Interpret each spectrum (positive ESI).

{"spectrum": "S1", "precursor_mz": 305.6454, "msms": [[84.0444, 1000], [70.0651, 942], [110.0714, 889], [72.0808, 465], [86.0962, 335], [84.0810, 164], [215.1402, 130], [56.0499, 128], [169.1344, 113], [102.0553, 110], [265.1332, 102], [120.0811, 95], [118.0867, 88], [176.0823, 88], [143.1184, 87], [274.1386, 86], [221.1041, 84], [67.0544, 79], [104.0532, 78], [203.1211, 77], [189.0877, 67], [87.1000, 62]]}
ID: Small ions: 102.0553 C4H8NO2+, 86.0962 C5H12N+, 84.0810 C5H10N+, 84.0444 C4H6NO+, 72.0808 C4H10N+, 70.0651 C4H8N+, 67.0544 C5H7+, 56.0499 C3H6N+. tR 85 s.

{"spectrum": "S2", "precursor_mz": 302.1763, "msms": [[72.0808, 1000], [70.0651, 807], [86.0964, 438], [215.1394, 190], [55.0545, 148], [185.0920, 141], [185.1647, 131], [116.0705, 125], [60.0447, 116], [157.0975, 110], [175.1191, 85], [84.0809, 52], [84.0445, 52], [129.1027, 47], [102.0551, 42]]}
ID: Small ions: 116.0705 C5H10NO2+, 86.0964 C5H12N+, 84.0809 C5H10N+, 84.0445 C4H6NO+, 72.0808 C4H10N+, 70.0651 C4H8N+, 60.0447 C2H6NO+, 55.0545 C4H7+. tR 127 s.

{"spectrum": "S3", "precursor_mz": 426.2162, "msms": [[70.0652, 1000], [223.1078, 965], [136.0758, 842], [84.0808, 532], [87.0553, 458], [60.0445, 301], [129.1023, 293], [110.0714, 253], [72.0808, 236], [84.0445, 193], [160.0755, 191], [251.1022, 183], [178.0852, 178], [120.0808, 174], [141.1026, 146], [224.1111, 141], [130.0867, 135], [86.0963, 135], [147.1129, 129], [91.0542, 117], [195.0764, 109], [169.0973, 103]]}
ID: Small ions: 169.0973 C8H13N2O2+, 147.1129 C6H15N2O2+, 141.1026 C7H13N2O+, 136.0758 C8H10NO+, 130.0867 C6H12NO2+, 129.1023 C6H13N2O+, 120.0808 C8H10N+, 110.0714 C5H8N3+, 91.0542 C7H7+, 87.0553 C3H7N2O+, 86.0963 C5H12N+, 84.0808 C5H10N+, 84.0445 C4H6NO+, 72.0808 C4H10N+, 70.0652 C4H8N+, 60.0445 C2H6NO+. tR 180 s.

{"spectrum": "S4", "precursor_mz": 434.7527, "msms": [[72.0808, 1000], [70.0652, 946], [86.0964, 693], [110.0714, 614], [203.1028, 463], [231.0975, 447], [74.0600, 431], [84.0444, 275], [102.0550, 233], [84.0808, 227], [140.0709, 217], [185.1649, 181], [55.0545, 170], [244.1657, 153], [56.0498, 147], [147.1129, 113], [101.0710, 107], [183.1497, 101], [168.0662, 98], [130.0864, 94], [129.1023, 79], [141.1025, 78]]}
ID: Small ions: 147.1129 C6H15N2O2+, 141.1025 C7H13N2O+, 140.0709 C7H10NO2+, 130.0864 C6H12NO2+, 129.1023 C6H13N2O+, 110.0714 C5H8N3+, 102.0550 C4H8NO2+, 101.0710 C4H9N2O+, 86.0964 C5H12N+, 84.0808 C5H10N+, 84.0444 C4H6NO+, 74.0600 C3H8NO+, 72.0808 C4H10N+, 70.0652 C4H8N+, 56.0498 C3H6N+, 55.0545 C4H7+. tR 200 s.

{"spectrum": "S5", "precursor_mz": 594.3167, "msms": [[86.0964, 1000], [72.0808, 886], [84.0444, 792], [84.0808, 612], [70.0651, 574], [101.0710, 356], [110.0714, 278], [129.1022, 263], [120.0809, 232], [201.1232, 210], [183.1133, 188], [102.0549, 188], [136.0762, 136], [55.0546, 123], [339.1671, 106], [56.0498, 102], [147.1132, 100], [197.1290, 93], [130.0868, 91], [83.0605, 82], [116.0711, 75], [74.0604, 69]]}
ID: Small ions: 147.1132 C6H15N2O2+, 136.0762 C8H10NO+, 130.0868 C6H12NO2+, 129.1022 C6H13N2O+, 120.0809 C8H10N+, 116.0711 C5H10NO2+, 110.0714 C5H8N3+, 102.0549 C4H8NO2+, 101.0710 C4H9N2O+, 86.0964 C5H12N+, 84.0808 C5H10N+, 84.0444 C4H6NO+, 83.0605 C4H7N2+, 74.0604 C3H8NO+, 72.0808 C4H10N+, 70.0651 C4H8N+, 56.0498 C3H6N+, 55.0546 C4H7+. Tentative formulas, best first: C33H44N3O7+ 0.25. tR 221 s.

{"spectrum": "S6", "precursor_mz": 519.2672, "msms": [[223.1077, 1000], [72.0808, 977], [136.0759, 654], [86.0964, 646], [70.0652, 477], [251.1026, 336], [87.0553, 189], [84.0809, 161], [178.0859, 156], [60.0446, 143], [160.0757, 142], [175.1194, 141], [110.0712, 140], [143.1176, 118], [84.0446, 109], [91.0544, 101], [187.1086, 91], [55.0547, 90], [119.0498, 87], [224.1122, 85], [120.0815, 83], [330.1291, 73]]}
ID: Small ions: 143.1176 C7H15N2O+, 136.0759 C8H10NO+, 110.0712 C5H8N3+, 91.0544 C7H7+, 87.0553 C3H7N2O+, 86.0964 C5H12N+, 84.0809 C5H10N+, 84.0446 C4H6NO+, 72.0808 C4H10N+, 70.0652 C4H8N+, 60.0446 C2H6NO+, 55.0547 C4H7+. tR 238 s.

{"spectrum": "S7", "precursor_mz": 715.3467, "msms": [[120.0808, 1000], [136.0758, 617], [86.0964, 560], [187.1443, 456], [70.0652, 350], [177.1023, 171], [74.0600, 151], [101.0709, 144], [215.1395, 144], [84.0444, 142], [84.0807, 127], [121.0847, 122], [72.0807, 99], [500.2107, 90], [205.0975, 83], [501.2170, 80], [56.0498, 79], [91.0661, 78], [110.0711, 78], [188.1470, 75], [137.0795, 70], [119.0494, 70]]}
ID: C34H48N7O10+; most likely C34H47N7O10 as [M+H]+. No structure assigned. What was isolated is the M+1 isotope of that ion. (p = 0.73). tR 253 s.

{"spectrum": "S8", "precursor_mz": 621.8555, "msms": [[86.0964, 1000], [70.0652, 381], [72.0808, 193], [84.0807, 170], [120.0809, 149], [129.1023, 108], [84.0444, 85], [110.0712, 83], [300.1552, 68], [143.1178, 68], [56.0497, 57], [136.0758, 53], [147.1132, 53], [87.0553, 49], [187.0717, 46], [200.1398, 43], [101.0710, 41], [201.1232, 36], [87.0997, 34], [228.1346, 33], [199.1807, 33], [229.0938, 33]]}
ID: Small ions: 147.1132 C6H15N2O2+, 143.1178 C7H15N2O+, 136.0758 C8H10NO+, 129.1023 C6H13N2O+, 120.0809 C8H10N+, 110.0712 C5H8N3+, 86.0964 C5H12N+, 84.0807 C5H10N+, 84.0444 C4H6NO+, 72.0808 C4H10N+, 70.0652 C4H8N+, 56.0497 C3H6N+. tR 255 s.

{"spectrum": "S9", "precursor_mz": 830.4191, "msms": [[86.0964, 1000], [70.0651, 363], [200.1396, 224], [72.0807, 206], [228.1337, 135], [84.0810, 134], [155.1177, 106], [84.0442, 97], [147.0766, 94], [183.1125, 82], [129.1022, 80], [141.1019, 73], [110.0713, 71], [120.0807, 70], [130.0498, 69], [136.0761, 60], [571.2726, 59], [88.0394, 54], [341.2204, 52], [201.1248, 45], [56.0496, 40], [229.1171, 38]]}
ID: Small ions: 155.1177 C8H15N2O+, 147.0766 C5H11N2O3+, 141.1019 C7H13N2O+, 136.0761 C8H10NO+, 130.0498 C5H8NO3+, 129.1022 C6H13N2O+, 120.0807 C8H10N+, 110.0713 C5H8N3+, 88.0394 C3H6NO2+, 86.0964 C5H12N+, 84.0810 C5H10N+, 84.0442 C4H6NO+, 72.0807 C4H10N+, 70.0651 C4H8N+. tR 256 s.

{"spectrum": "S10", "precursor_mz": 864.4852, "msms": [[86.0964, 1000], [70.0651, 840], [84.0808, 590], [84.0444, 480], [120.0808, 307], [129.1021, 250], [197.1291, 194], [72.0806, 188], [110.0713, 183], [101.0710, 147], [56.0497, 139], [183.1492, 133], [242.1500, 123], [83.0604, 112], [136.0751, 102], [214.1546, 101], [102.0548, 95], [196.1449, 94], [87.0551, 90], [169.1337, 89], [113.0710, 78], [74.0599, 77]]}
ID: Small ions: 169.1337 C9H17N2O+, 129.1021 C6H13N2O+, 120.0808 C8H10N+, 113.0710 C5H9N2O+, 110.0713 C5H8N3+, 102.0548 C4H8NO2+, 101.0710 C4H9N2O+, 87.0551 C3H7N2O+, 86.0964 C5H12N+, 84.0808 C5H10N+, 84.0444 C4H6NO+, 83.0604 C4H7N2+, 74.0599 C3H8NO+, 72.0806 C4H10N+, 70.0651 C4H8N+, 56.0497 C3H6N+. tR 285 s.

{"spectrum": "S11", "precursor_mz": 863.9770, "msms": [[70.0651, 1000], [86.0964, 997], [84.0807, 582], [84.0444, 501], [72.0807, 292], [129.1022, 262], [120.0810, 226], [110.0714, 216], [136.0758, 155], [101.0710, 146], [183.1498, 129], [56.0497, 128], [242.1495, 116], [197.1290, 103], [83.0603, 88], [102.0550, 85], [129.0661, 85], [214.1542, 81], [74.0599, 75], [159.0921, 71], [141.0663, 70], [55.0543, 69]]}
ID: Small ions: 159.0921 C10H11N2+, 141.0663 C6H9N2O2+, 136.0758 C8H10NO+, 129.1022 C6H13N2O+, 129.0661 C5H9N2O2+, 120.0810 C8H10N+, 110.0714 C5H8N3+, 102.0550 C4H8NO2+, 101.0710 C4H9N2O+, 86.0964 C5H12N+, 84.0807 C5H10N+, 84.0444 C4H6NO+, 83.0603 C4H7N2+, 74.0599 C3H8NO+, 72.0807 C4H10N+, 70.0651 C4H8N+, 56.0497 C3H6N+, 55.0543 C4H7+. tR 285 s.

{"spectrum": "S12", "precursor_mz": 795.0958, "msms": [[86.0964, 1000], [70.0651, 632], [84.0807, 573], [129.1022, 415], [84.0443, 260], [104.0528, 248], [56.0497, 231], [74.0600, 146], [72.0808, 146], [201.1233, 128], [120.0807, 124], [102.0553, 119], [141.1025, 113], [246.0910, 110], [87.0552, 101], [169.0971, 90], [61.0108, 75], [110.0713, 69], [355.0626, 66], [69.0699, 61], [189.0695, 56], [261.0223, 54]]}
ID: Small ions: 169.0971 C8H13N2O2+, 141.1025 C7H13N2O+, 129.1022 C6H13N2O+, 120.0807 C8H10N+, 110.0713 C5H8N3+, 102.0553 C4H8NO2+, 87.0552 C3H7N2O+, 86.0964 C5H12N+, 84.0807 C5H10N+, 84.0443 C4H6NO+, 74.0600 C3H8NO+, 72.0808 C4H10N+, 70.0651 C4H8N+, 69.0699 C5H9+, 56.0497 C3H6N+. tR 286 s.

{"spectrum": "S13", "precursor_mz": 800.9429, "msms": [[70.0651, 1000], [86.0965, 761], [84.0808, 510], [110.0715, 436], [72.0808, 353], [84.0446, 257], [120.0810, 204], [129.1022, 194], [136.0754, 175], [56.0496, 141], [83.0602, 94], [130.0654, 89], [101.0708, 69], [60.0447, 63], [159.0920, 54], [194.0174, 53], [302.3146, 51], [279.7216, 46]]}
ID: Small ions: 159.0920 C10H11N2+, 136.0754 C8H10NO+, 130.0654 C9H8N+, 129.1022 C6H13N2O+, 120.0810 C8H10N+, 110.0715 C5H8N3+, 101.0708 C4H9N2O+, 86.0965 C5H12N+, 84.0808 C5H10N+, 84.0446 C4H6NO+, 83.0602 C4H7N2+, 72.0808 C4H10N+, 70.0651 C4H8N+, 60.0447 C2H6NO+, 56.0496 C3H6N+. tR 290 s.

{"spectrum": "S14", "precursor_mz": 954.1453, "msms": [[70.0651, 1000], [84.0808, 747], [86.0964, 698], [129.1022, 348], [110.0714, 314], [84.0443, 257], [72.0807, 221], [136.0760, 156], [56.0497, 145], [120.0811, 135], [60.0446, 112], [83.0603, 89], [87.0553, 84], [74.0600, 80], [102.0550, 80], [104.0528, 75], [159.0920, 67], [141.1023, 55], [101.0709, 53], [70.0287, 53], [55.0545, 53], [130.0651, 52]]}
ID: Small ions: 159.0920 C10H11N2+, 141.1023 C7H13N2O+, 136.0760 C8H10NO+, 130.0651 C9H8N+, 129.1022 C6H13N2O+, 120.0811 C8H10N+, 110.0714 C5H8N3+, 102.0550 C4H8NO2+, 101.0709 C4H9N2O+, 87.0553 C3H7N2O+, 86.0964 C5H12N+, 84.0808 C5H10N+, 84.0443 C4H6NO+, 83.0603 C4H7N2+, 74.0600 C3H8NO+, 72.0807 C4H10N+, 70.0651 C4H8N+, 70.0287 C3H4NO+, 60.0446 C2H6NO+, 56.0497 C3H6N+, 55.0545 C4H7+. tR 291 s.

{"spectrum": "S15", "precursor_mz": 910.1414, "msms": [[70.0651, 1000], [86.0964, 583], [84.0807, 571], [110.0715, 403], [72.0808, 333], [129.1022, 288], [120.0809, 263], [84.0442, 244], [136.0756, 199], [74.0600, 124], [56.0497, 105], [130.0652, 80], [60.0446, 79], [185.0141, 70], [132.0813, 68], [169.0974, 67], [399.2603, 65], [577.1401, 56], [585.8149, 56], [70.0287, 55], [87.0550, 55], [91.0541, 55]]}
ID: Small ions: 169.0974 C8H13N2O2+, 136.0756 C8H10NO+, 132.0813 C9H10N+, 130.0652 C9H8N+, 129.1022 C6H13N2O+, 120.0809 C8H10N+, 110.0715 C5H8N3+, 91.0541 C7H7+, 87.0550 C3H7N2O+, 86.0964 C5H12N+, 84.0807 C5H10N+, 84.0442 C4H6NO+, 74.0600 C3H8NO+, 72.0808 C4H10N+, 70.0651 C4H8N+, 70.0287 C3H4NO+, 60.0446 C2H6NO+, 56.0497 C3H6N+. tR 292 s.

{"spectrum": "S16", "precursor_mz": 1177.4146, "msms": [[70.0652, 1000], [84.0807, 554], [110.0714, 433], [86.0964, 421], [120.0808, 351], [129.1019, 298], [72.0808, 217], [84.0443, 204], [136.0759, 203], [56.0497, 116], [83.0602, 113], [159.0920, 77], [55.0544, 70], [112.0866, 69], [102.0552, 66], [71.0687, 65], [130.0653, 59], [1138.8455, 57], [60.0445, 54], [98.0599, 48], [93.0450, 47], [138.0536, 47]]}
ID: Small ions: 159.0920 C10H11N2+, 136.0759 C8H10NO+, 130.0653 C9H8N+, 129.1019 C6H13N2O+, 120.0808 C8H10N+, 112.0866 C5H10N3+, 110.0714 C5H8N3+, 102.0552 C4H8NO2+, 86.0964 C5H12N+, 84.0807 C5H10N+, 84.0443 C4H6NO+, 83.0602 C4H7N2+, 72.0808 C4H10N+, 70.0652 C4H8N+, 60.0445 C2H6NO+, 56.0497 C3H6N+, 55.0544 C4H7+. tR 293 s.

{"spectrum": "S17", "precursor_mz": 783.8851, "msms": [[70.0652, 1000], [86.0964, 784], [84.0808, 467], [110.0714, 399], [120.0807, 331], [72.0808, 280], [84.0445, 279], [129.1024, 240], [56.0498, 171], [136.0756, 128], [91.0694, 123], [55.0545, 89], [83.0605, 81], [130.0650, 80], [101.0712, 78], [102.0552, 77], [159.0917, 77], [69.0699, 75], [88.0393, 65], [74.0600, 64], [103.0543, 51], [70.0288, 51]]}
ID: Small ions: 159.0917 C10H11N2+, 136.0756 C8H10NO+, 130.0650 C9H8N+, 129.1024 C6H13N2O+, 120.0807 C8H10N+, 110.0714 C5H8N3+, 103.0543 C8H7+, 102.0552 C4H8NO2+, 101.0712 C4H9N2O+, 88.0393 C3H6NO2+, 86.0964 C5H12N+, 84.0808 C5H10N+, 84.0445 C4H6NO+, 83.0605 C4H7N2+, 74.0600 C3H8NO+, 72.0808 C4H10N+, 70.0652 C4H8N+, 70.0288 C3H4NO+, 69.0699 C5H9+, 56.0498 C3H6N+, 55.0545 C4H7+. tR 296 s.

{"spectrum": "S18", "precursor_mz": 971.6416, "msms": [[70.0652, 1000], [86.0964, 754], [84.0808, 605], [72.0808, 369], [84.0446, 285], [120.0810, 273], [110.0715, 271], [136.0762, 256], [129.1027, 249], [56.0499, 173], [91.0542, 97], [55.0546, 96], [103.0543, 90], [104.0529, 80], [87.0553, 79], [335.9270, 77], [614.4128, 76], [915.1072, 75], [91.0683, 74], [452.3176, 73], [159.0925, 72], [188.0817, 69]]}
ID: Small ions: 136.0762 C8H10NO+, 129.1027 C6H13N2O+, 120.0810 C8H10N+, 110.0715 C5H8N3+, 103.0543 C8H7+, 91.0542 C7H7+, 87.0553 C3H7N2O+, 86.0964 C5H12N+, 84.0808 C5H10N+, 84.0446 C4H6NO+, 72.0808 C4H10N+, 70.0652 C4H8N+, 56.0499 C3H6N+, 55.0546 C4H7+. tR 296 s.

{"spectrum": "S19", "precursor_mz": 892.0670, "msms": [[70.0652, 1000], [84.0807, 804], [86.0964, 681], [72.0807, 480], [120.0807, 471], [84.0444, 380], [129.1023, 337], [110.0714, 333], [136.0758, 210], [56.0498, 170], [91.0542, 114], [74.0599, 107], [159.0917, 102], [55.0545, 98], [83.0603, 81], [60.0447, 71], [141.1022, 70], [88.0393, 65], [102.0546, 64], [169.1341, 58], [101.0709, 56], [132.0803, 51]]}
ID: Small ions: 169.1341 C9H17N2O+, 159.0917 C10H11N2+, 141.1022 C7H13N2O+, 136.0758 C8H10NO+, 132.0803 C9H10N+, 129.1023 C6H13N2O+, 120.0807 C8H10N+, 110.0714 C5H8N3+, 102.0546 C4H8NO2+, 101.0709 C4H9N2O+, 91.0542 C7H7+, 88.0393 C3H6NO2+, 86.0964 C5H12N+, 84.0807 C5H10N+, 84.0444 C4H6NO+, 83.0603 C4H7N2+, 74.0599 C3H8NO+, 72.0807 C4H10N+, 70.0652 C4H8N+, 60.0447 C2H6NO+, 56.0498 C3H6N+, 55.0545 C4H7+. tR 296 s.

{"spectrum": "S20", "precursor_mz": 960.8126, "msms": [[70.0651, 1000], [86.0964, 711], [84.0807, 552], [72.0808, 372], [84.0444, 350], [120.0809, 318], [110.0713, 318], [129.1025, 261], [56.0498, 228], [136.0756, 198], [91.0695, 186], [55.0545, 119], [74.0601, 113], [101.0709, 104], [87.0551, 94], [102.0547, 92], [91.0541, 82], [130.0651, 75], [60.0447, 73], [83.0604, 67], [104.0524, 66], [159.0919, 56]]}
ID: Small ions: 159.0919 C10H11N2+, 136.0756 C8H10NO+, 130.0651 C9H8N+, 129.1025 C6H13N2O+, 120.0809 C8H10N+, 110.0713 C5H8N3+, 102.0547 C4H8NO2+, 101.0709 C4H9N2O+, 91.0541 C7H7+, 87.0551 C3H7N2O+, 86.0964 C5H12N+, 84.0807 C5H10N+, 84.0444 C4H6NO+, 83.0604 C4H7N2+, 74.0601 C3H8NO+, 72.0808 C4H10N+, 70.0651 C4H8N+, 60.0447 C2H6NO+, 56.0498 C3H6N+, 55.0545 C4H7+. tR 300 s.

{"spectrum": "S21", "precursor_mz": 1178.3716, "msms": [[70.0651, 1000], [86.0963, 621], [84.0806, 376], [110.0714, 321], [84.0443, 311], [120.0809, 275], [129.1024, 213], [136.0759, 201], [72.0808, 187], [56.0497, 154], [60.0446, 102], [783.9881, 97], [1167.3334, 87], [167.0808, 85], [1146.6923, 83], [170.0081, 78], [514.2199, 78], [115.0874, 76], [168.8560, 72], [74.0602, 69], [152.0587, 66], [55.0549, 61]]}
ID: Small ions: 170.0081 C6H4NO5+, 136.0759 C8H10NO+, 129.1024 C6H13N2O+, 120.0809 C8H10N+, 110.0714 C5H8N3+, 86.0963 C5H12N+, 84.0806 C5H10N+, 84.0443 C4H6NO+, 74.0602 C3H8NO+, 72.0808 C4H10N+, 70.0651 C4H8N+, 60.0446 C2H6NO+, 56.0497 C3H6N+. tR 300 s.

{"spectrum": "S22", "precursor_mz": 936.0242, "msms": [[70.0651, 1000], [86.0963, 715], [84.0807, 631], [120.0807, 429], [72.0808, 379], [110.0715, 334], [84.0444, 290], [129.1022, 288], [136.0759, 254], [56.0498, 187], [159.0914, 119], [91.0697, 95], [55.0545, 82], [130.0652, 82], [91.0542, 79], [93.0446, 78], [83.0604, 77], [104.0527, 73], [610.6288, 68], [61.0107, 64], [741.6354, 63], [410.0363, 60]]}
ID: Small ions: 159.0914 C10H11N2+, 136.0759 C8H10NO+, 130.0652 C9H8N+, 129.1022 C6H13N2O+, 120.0807 C8H10N+, 110.0715 C5H8N3+, 93.0446 C5H5N2+, 91.0542 C7H7+, 86.0963 C5H12N+, 84.0807 C5H10N+, 84.0444 C4H6NO+, 83.0604 C4H7N2+, 72.0808 C4H10N+, 70.0651 C4H8N+, 56.0498 C3H6N+, 55.0545 C4H7+. tR 301 s.

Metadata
Species: Mus musculus
Acquired on: Q Exactive
Extract: 70% methanol
Material: cecum
Data set: BAAT knockout mouse metabolome
MassIVE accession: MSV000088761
